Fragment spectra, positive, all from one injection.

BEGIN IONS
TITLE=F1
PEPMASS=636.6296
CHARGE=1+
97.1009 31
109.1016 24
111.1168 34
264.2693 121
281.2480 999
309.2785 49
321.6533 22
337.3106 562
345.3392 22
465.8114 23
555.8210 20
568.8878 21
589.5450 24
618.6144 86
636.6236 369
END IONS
Fragment formulas: 337.3106 C22H41O2+, 309.2785 C20H37O2+, 281.2480 C18H33O2+, 264.2693 C18H34N+. Probably Cer 41:1;O2, C41H81NO3, as [M+H]+. Confidence 0.86. Elutes at 3889 s.

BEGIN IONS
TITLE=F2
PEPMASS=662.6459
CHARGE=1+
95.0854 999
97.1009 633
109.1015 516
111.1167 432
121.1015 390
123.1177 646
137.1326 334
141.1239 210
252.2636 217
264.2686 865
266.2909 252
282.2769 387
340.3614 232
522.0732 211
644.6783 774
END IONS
Assigned ions: 264.2686 C18H34N+, 123.1177 C9H15+, 111.1167 C8H15+, 109.1015 C8H13+, 97.1009 C7H13+, 95.0854 C7H11+. Probably Cer 43:2;O2, C43H83NO3, as [M+H]+. Confidence 0.90. Elutes at 3890 s.

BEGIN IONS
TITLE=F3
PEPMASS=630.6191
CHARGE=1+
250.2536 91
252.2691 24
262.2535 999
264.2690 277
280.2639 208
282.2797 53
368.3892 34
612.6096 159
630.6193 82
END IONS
Peaks explained: 264.2690 C18H34N+, 262.2535 C18H32N+. Tentatively the lipid Cer 42:2;O2 (C42H81NO3, [M+H-H2O]+). Confidence 0.65. Elutes at 3900 s.

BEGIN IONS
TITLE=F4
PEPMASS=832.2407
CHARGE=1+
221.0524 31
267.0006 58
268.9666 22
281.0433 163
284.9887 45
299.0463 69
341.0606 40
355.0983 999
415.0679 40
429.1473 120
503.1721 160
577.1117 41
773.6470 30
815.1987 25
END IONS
Likely siloxane background ion. This scan alone may not settle the call. Confidence 0.93. Elutes at 3905 s.

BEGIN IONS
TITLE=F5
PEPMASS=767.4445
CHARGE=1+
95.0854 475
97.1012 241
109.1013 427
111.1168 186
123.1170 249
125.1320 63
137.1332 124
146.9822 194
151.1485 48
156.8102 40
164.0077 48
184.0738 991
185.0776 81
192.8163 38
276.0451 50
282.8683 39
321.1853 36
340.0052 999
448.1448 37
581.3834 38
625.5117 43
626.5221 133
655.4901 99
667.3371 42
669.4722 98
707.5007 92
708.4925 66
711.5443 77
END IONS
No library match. No confident formula. Low-mass fragments fit 123.1170 C9H15+, 111.1168 C8H15+, 109.1013 C8H13+, 97.1012 C7H13+, 95.0854 C7H11+. Elutes at 3916 s.

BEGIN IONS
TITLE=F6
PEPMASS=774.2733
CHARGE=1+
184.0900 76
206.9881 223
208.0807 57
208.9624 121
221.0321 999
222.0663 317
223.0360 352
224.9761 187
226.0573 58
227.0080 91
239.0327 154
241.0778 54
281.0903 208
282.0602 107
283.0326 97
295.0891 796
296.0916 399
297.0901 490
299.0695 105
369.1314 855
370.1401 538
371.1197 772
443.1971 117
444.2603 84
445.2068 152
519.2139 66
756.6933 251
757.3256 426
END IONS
Likely siloxane background ion. This scan alone may not settle the call. Confidence 0.93. Elutes at 3919 s.

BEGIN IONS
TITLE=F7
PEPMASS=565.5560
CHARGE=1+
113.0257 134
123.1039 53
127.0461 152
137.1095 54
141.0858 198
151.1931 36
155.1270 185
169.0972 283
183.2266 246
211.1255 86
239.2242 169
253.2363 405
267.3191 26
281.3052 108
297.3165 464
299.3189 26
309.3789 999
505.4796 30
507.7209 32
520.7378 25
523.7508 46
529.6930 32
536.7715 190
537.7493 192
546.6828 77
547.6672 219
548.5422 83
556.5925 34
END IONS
Best ion formula, uncertain: C37H73O3+. Another ion of the same compound would help confirm this. Some main peaks are unassigned, so the spectrum may be mixed. Elutes at 3921 s.

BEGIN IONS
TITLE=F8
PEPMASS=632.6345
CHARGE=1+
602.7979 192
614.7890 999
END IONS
The ion is C42H82NO2+. This scan alone may not settle the call. Some main peaks are unassigned, so the spectrum may be mixed. Elutes at 3937 s.

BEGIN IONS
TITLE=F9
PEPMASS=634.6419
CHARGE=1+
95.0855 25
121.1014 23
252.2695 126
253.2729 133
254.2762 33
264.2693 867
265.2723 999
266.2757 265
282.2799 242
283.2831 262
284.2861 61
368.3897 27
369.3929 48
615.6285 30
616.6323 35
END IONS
Best ion formula, uncertain: C42H82NO2+. What was isolated is the M+2 isotope of that ion. Elutes at 3940 s.

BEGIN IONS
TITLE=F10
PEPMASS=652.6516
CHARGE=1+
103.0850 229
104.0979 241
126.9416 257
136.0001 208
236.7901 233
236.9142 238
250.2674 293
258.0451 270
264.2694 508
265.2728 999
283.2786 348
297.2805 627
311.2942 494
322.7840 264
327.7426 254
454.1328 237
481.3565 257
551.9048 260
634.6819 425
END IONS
Best ion formula, uncertain: C42H84NO3+. What was isolated is the M+2 isotope of that ion. Elutes at 3943 s.

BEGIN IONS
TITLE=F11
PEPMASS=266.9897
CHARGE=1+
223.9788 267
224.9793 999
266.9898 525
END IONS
Likely inorganic or metal-containing ion. Confidence 0.80. Elutes at 3954 s.

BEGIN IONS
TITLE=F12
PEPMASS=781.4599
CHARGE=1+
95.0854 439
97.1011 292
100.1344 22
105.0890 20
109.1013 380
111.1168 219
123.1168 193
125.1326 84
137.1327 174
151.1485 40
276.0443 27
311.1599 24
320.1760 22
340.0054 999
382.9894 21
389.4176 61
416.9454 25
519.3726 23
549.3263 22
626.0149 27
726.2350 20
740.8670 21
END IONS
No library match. No confident formula. Low-mass fragments fit 123.1168 C9H15+, 111.1168 C8H15+, 109.1013 C8H13+, 97.1011 C7H13+, 95.0854 C7H11+. Elutes at 3958 s.

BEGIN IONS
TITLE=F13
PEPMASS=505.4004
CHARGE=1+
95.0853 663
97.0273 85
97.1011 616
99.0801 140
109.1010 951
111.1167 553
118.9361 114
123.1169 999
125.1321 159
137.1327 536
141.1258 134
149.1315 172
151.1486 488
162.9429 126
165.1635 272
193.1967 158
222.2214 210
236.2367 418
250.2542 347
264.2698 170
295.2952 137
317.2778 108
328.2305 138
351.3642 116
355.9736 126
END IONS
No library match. Formula candidates: C30H53N2O4+ (score 0.73, explains 80%). The first would be C30H52N2O4 as [M+H]+. If C30H53N2O4+: fragments: 123.1169 C9H15+, 109.1010 C8H13+, 97.1011 C7H13+, 95.0853 C7H11+. Elutes at 3970 s.

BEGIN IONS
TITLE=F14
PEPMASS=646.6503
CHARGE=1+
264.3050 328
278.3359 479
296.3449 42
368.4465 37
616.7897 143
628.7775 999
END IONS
The ion is C43H84NO2+. This scan alone may not settle the call. Some main peaks are unassigned, so the spectrum may be mixed. Elutes at 3975 s.

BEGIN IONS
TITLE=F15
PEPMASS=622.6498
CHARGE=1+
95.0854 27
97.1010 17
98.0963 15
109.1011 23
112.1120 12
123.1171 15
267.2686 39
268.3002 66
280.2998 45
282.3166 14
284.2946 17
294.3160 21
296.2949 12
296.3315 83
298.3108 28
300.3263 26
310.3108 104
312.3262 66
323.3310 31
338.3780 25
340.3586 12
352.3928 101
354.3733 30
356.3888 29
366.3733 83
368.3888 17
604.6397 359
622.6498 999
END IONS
C41H84NO2+; most likely C41H83NO2 as [M+H]+. No structure assigned. This scan alone may not settle the call. Confidence 0.70. Elutes at 3984 s.

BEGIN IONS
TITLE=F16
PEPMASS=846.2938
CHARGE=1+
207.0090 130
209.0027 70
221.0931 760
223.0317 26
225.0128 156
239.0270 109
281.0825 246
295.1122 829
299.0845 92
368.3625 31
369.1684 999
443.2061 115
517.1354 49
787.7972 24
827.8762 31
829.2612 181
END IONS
Likely siloxane background ion. This scan alone may not settle the call. Confidence 0.93. Elutes at 3988 s.

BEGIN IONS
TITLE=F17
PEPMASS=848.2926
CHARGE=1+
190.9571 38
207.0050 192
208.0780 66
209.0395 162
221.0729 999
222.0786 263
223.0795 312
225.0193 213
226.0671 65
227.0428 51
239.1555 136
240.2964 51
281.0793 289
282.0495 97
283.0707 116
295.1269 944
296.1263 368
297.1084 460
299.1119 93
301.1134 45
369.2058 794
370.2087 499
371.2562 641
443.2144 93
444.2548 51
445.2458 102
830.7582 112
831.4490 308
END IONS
Likely siloxane background ion. This scan alone may not settle the call. Confidence 0.93. Elutes at 3988 s.

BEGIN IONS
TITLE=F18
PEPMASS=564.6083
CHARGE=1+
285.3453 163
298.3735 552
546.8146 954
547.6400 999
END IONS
The ion is C38H78NO+. This scan alone may not settle the call. Elutes at 4018 s.

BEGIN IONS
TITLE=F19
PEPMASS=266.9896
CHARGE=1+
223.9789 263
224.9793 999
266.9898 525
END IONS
Likely inorganic or metal-containing ion. Confidence 0.80. Elutes at 4018 s.

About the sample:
Species: Homo sapiens
MS platform: LTQ Orbitrap Velos
Time: 24 h
Method: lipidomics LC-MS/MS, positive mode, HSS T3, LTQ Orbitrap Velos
Treatment: mock infection (no virus)
Material: primary lung fibroblasts
Data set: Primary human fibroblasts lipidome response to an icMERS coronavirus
